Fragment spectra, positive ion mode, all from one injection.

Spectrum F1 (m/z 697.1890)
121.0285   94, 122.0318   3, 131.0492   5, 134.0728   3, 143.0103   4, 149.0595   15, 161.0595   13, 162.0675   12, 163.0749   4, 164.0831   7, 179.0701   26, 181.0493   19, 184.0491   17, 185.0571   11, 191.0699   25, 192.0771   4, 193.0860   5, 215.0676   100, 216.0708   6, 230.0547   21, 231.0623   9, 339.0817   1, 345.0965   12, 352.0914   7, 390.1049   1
Unassigned. Elutes at 4.4 min.

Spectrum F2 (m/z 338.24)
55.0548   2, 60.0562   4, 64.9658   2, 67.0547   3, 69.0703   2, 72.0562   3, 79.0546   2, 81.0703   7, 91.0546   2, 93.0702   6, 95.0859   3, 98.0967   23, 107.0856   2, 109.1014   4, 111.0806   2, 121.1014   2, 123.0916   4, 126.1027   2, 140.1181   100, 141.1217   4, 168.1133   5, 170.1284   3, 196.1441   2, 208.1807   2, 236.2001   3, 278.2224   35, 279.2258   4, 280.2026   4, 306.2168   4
Fragments with one fitting formula: 140.1181 C7H14N3+, 98.0967 C6H12N+, 93.0702 C7H9+, 81.0703 C6H9+. Elutes at 4.5 min.

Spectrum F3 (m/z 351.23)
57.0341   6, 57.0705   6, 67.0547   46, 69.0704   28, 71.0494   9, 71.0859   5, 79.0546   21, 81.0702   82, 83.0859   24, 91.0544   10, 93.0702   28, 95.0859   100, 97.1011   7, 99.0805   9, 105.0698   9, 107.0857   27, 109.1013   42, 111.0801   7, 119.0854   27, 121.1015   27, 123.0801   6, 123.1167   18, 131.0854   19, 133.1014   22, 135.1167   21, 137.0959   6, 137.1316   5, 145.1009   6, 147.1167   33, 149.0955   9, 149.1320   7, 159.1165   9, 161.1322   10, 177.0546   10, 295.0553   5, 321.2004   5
Fragments with one fitting formula: 161.1322 C12H17+, 159.1165 C12H15+, 149.1320 C11H17+, 145.1009 C11H13+, 131.0854 C10H11+, 119.0854 C9H11+, 109.1013 C8H13+, 107.0857 C8H11+, 105.0698 C8H9+, 99.0805 C6H11O+, 97.1011 C7H13+, 95.0859 C7H11+, 93.0702 C7H9+, 91.0544 C7H7+, 83.0859 C6H11+, 81.0702 C6H9+, 79.0546 C6H7+, 71.0859 C5H11+, 71.0494 C4H7O+, 69.0704 C5H9+, 67.0547 C5H7+, 57.0705 C4H9+, 57.0341 C3H5O+. Elutes at 4.5 min.

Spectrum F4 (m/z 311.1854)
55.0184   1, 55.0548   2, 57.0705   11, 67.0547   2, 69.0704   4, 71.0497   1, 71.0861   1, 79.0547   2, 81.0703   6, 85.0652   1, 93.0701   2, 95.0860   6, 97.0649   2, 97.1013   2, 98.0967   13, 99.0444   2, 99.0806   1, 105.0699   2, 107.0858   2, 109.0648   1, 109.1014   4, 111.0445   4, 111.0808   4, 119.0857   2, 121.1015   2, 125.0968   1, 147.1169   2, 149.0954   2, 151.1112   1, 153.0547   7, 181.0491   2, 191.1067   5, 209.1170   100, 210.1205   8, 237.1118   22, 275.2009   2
Fragments with one fitting formula: 153.0547 C8H9O3+, 98.0967 C6H12N+, 95.0860 C7H11+, 81.0703 C6H9+, 57.0705 C4H9+. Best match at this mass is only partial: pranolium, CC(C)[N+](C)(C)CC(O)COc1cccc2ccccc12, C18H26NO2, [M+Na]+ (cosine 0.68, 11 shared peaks). Elutes at 4.5 min.

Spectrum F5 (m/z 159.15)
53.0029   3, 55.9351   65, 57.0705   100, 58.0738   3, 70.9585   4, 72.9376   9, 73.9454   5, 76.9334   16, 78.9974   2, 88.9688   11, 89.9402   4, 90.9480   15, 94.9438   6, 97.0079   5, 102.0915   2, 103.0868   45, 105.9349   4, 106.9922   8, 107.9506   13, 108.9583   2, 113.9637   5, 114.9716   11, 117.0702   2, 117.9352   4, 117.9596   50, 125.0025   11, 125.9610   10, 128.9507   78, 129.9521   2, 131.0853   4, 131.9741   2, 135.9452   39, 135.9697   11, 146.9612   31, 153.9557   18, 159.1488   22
Fragments with one fitting formula: 103.0868 C4H11N2O+, 57.0705 C4H9+. Elutes at 4.5 min.

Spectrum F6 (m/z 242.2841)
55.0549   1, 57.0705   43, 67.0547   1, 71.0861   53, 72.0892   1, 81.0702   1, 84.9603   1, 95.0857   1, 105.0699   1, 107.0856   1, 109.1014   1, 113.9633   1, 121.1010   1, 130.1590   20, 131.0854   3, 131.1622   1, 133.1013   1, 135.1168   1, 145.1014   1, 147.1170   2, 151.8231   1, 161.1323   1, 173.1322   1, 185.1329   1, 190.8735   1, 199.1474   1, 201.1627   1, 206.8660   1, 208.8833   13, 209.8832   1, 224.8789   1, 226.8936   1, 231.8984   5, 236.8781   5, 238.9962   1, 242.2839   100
Fragments with one fitting formula: 130.1590 C8H20N+, 71.0861 C5H11+, 57.0705 C4H9+. Elutes at 4.5 min.

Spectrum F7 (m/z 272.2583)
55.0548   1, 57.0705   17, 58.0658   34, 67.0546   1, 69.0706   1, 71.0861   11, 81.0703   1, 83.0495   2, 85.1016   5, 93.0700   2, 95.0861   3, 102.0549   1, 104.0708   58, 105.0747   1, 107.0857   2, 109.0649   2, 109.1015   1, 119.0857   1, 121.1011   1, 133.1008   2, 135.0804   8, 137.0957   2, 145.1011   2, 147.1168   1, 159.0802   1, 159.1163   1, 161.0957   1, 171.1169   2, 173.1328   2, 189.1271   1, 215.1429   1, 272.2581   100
Fragments with one fitting formula: 104.0708 C4H10NO2+, 85.1016 C6H13+, 71.0861 C5H11+, 58.0658 C3H8N+, 57.0705 C4H9+. Elutes at 4.5 min.

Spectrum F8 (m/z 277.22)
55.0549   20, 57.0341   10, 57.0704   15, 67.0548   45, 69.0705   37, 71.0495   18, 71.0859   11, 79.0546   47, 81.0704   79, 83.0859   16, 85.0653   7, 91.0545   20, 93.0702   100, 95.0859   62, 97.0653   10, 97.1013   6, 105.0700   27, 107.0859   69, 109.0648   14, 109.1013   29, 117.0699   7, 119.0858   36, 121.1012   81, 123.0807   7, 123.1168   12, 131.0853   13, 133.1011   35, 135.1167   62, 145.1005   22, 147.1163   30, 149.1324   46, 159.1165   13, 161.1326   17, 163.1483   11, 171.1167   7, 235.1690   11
Fragments with one fitting formula: 71.0859 C5H11+, 71.0495 C4H7O+, 69.0705 C5H9+, 67.0548 C5H7+, 57.0704 C4H9+, 57.0341 C3H5O+, 55.0549 C4H7+. Elutes at 4.6 min.

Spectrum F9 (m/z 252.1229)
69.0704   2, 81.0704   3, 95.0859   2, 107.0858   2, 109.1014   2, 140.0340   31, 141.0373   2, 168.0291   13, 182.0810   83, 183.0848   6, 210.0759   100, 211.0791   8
Fragments with one fitting formula: 140.0340 C6H6NO3+. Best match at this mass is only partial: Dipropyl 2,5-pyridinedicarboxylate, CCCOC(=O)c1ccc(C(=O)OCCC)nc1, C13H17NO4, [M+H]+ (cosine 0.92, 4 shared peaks). Elutes at 4.6 min.

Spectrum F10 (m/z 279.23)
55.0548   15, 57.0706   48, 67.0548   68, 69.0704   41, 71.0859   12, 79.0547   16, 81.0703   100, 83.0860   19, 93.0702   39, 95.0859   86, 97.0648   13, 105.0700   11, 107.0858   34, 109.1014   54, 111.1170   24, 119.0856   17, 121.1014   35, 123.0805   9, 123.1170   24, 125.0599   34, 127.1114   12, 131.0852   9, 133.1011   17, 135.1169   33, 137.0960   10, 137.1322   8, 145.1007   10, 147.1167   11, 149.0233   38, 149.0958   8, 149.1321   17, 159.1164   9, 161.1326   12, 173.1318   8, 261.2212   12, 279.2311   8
Fragments with one fitting formula: 161.1326 C12H17+, 149.1321 C11H17+, 137.1322 C10H17+, 125.0599 C7H9O2+, 123.0805 C8H11O+, 119.0856 C9H11+, 111.1170 C8H15+, 105.0700 C8H9+, 97.0648 C6H9O+, 83.0860 C6H11+, 79.0547 C6H7+, 71.0859 C5H11+, 69.0704 C5H9+, 67.0548 C5H7+, 57.0706 C4H9+, 55.0548 C4H7+. Elutes at 4.6 min.

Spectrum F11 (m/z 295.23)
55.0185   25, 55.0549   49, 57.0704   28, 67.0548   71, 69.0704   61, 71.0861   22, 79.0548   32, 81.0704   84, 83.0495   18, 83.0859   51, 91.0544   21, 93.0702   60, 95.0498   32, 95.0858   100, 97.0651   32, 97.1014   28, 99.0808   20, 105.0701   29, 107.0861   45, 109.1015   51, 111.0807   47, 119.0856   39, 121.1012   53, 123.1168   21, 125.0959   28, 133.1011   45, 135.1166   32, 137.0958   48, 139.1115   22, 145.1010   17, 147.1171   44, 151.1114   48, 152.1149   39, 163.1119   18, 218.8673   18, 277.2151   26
Fragments with one fitting formula: 95.0858 C7H11+, 95.0498 C6H7O+, 93.0702 C7H9+, 91.0544 C7H7+, 83.0859 C6H11+, 83.0495 C5H7O+, 81.0704 C6H9+, 79.0548 C6H7+, 71.0861 C5H11+, 69.0704 C5H9+, 67.0548 C5H7+, 57.0704 C4H9+, 55.0549 C4H7+, 55.0185 C3H3O+. Often a marker: 91.0544 (benzyl or tropylium); isomers are possible. Elutes at 4.6 min.

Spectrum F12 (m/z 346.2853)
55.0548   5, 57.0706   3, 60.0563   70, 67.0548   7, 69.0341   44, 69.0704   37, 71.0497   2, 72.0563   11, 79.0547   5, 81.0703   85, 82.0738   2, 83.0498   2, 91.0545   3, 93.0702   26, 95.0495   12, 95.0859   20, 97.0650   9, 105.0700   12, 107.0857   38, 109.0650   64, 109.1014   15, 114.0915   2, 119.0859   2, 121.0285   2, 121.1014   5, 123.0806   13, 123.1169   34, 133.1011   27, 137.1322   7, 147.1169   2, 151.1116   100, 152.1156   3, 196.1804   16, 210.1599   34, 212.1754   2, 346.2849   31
Fragments with one fitting formula: 137.1322 C10H17+, 123.0806 C8H11O+, 109.1014 C8H13+, 109.0650 C7H9O+, 107.0857 C8H11+, 105.0700 C8H9+, 97.0650 C6H9O+, 95.0859 C7H11+, 95.0495 C6H7O+, 93.0702 C7H9+, 81.0703 C6H9+, 79.0547 C6H7+, 69.0704 C5H9+, 69.0341 C4H5O+, 67.0548 C5H7+, 55.0548 C4H7+. Elutes at 4.6 min.

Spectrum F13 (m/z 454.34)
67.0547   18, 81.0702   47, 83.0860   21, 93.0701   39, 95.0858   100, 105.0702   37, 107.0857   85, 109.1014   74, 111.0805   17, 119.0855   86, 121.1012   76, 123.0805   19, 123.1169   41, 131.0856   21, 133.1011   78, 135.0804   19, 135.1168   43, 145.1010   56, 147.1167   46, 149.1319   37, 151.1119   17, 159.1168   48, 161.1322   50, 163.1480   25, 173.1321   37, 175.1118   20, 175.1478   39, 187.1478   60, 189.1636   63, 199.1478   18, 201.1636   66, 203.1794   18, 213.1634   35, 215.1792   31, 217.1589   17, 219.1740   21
Ion formula C30H45O3+; adduct and structure open. Class: Prenol lipids. What was isolated is the M+1 isotope of that ion. (p = 0.96). Elutes at 4.6 min.

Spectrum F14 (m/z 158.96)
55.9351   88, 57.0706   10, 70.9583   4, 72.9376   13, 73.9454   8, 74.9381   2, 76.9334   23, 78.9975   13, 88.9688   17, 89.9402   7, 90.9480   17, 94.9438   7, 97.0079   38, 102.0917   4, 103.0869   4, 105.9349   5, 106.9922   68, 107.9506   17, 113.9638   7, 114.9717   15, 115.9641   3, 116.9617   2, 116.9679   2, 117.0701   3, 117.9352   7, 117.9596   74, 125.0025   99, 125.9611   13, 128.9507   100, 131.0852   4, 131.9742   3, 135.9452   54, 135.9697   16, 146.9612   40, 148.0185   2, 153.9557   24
Reads as calcium adduct ion (CaC4H2NO2Na+). (p = 0.69). Elutes at 4.6 min.

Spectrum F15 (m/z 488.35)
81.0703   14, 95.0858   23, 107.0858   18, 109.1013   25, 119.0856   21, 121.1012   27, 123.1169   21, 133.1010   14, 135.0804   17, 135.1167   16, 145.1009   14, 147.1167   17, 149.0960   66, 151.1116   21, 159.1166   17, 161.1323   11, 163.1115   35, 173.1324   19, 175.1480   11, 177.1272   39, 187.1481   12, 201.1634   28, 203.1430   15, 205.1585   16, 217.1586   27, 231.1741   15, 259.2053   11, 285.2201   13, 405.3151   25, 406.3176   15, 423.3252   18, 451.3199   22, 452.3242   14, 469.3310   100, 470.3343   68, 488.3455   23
Fragments with one fitting formula: 173.1324 C13H17+, 161.1323 C12H17+, 159.1166 C12H15+, 145.1009 C11H13+, 119.0856 C9H11+, 109.1013 C8H13+, 107.0858 C8H11+, 95.0858 C7H11+, 81.0703 C6H9+. Elutes at 4.6 min.

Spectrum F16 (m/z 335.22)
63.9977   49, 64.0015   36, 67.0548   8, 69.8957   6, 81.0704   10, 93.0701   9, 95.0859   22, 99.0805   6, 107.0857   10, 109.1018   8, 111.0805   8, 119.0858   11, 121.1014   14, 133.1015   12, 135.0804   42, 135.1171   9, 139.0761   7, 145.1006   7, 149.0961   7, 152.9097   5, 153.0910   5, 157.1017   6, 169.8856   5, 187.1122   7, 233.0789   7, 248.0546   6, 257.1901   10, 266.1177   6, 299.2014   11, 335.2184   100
Fragments with one fitting formula: 139.0761 C8H11O2+, 119.0858 C9H11+, 111.0805 C7H11O+, 109.1018 C8H13+, 107.0857 C8H11+, 99.0805 C6H11O+, 95.0859 C7H11+, 93.0701 C7H9+, 81.0704 C6H9+, 67.0548 C5H7+. Elutes at 4.6 min.

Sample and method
Source: Euphorbiaceae
Mass spectrometer: Q-Exactive Plus
Preparation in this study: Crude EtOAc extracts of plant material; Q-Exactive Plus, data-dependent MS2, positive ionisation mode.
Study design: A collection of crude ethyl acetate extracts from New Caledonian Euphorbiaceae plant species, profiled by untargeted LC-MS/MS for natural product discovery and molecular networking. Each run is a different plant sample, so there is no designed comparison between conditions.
Method: Q-Exactive Plus, ddMS2, positive mode
Material: plant crude extract
Extract: ethyl acetate
Setting: New Caledonia
Data set: New Caledonian Euphorbiaceae part1
